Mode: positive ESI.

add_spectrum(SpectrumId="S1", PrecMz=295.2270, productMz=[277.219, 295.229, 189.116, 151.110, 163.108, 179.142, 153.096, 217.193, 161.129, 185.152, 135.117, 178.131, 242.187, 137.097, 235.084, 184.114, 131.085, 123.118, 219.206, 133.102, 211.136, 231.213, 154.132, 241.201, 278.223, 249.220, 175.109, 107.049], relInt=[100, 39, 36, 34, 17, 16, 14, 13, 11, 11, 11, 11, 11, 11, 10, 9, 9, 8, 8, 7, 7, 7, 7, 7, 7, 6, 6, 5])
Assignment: Ion C18H31O3+, likely [M+H]+ of C18H30O3; structure open. RT 4.2 min.

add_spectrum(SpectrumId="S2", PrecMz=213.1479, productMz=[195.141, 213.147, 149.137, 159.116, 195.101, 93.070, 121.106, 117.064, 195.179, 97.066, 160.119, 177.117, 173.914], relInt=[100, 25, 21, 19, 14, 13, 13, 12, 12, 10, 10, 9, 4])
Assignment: Ion C12H21O3+, likely [M+H]+ of C12H20O3; structure open. RT 4.2 min.

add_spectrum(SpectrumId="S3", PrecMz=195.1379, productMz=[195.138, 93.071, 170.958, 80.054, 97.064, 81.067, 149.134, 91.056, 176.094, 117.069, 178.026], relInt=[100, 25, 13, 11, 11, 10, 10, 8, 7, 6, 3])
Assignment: Ion formula C12H19O2+; adduct and structure open. A better scan would help confirm this. RT 4.2 min.

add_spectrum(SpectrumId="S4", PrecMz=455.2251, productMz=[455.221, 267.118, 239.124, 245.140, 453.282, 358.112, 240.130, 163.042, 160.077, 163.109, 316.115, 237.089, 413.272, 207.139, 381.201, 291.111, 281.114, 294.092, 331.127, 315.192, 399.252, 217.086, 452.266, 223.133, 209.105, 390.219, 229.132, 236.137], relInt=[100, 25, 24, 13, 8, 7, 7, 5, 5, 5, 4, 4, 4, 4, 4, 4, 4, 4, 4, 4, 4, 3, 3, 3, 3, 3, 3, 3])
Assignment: Best ion formula, uncertain: C21H36NaO9+. RT 4.3 min.
Fragment ions: m/z 455.221 C21H36NaO9+ (precursor) | m/z 315.192 C18H28NaO3+ | m/z 267.118 C12H20NaO5+ | m/z 245.140 C12H21O5+ | m/z 239.124 C11H20NaO4+ | m/z 223.133 C13H19O3+ | m/z 217.086 C13H13O3+ | m/z 207.139 C13H19O2+ | m/z 163.109 C9H16NaO+

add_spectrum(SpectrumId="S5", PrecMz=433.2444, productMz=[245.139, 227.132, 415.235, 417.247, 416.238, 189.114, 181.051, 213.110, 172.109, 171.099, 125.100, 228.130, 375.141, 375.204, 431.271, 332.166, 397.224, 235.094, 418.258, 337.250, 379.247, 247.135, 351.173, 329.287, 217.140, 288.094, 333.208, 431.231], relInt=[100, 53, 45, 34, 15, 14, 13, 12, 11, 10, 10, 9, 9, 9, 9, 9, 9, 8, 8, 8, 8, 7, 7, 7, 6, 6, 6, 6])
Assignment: Best ion formula, uncertain: C21H37O9+. A better scan would help confirm this. RT 4.3 min.

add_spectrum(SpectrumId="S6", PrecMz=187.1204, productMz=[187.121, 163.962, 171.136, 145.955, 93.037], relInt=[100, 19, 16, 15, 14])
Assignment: Ion formula C10H16N2Na+; adduct and structure open. This ion alone may not settle the call. RT 4.3 min.

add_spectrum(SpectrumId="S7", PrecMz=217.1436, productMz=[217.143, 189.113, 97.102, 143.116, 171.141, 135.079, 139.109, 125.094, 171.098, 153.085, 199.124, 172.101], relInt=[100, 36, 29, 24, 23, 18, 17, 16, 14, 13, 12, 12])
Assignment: Ion C11H21O4+, likely [M+H]+ of C11H20O4; structure open. RT 4.3 min.

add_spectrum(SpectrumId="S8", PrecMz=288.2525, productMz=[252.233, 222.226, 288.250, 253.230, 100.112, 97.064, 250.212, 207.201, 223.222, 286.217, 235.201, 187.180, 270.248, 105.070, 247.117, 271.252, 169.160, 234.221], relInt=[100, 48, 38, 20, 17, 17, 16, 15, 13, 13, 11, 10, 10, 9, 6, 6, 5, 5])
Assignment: Ion C16H34NO3+, likely [M+H]+ of C16H33NO3; structure open. RT 4.3 min.

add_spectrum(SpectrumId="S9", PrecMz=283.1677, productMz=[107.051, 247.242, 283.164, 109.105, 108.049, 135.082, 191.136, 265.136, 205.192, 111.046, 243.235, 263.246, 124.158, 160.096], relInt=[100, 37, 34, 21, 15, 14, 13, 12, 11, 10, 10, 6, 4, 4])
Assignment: Best ion formula, uncertain: C19H23O2+. A better scan would help confirm this. Some main peaks are unassigned, so the spectrum may be mixed. RT 4.3 min.

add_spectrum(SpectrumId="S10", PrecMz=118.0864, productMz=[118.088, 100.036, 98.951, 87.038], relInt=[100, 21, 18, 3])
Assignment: Best ion formula, uncertain: C5H12NO2+. RT 4.4 min.

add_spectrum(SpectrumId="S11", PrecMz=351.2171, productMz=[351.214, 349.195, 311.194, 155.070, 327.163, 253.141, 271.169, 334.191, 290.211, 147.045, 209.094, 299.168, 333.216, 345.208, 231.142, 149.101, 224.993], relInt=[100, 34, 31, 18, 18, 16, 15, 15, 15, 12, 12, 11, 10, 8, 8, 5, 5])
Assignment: Best ion formula, uncertain: C20H31O5+. A better scan would help confirm this. RT 4.4 min.

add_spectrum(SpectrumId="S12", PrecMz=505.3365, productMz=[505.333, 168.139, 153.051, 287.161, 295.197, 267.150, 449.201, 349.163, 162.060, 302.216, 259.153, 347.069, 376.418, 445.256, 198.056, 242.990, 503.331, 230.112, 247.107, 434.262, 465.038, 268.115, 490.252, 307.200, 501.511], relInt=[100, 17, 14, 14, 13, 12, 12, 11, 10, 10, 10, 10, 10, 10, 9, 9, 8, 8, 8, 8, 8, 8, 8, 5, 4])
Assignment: Best ion formula, uncertain: C24H50NaO9+. This ion alone may not settle the call. RT 4.4 min.

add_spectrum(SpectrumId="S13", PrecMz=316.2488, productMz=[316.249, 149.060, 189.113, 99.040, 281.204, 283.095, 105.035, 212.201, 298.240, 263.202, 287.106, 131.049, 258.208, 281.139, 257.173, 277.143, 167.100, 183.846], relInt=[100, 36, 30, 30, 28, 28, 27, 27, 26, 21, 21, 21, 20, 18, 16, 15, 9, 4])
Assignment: Best ion formula, uncertain: C17H34NO4+. A better scan would help confirm this. RT 4.4 min.

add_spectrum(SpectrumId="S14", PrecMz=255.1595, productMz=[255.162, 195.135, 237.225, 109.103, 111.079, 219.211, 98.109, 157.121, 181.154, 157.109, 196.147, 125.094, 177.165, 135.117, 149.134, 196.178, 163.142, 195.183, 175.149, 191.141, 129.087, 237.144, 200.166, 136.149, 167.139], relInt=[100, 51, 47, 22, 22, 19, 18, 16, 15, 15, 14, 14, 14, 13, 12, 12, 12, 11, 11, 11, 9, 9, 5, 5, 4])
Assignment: Losses from the precursor: C6H10O4 to 109.103. Fragments with one fitting formula: 135.117 C10H15+. Formula: undetermined. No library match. RT 4.5 min.

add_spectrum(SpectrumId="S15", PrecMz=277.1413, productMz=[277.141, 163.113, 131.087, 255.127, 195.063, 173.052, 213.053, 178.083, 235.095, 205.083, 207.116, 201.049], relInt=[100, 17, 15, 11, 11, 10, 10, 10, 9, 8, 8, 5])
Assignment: Best ion formula, uncertain: C14H22NaO4+. A better scan would help confirm this. RT 4.5 min.

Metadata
Source: Homo sapiens
MS platform: maXis
Study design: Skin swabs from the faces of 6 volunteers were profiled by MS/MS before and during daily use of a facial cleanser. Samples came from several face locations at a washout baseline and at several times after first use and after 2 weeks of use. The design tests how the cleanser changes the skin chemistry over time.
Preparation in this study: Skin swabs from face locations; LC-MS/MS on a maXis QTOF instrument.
Treatment: Colgate facial cleanser
Material: facial skin swab
Time: day 14, 0 hours after use
Study: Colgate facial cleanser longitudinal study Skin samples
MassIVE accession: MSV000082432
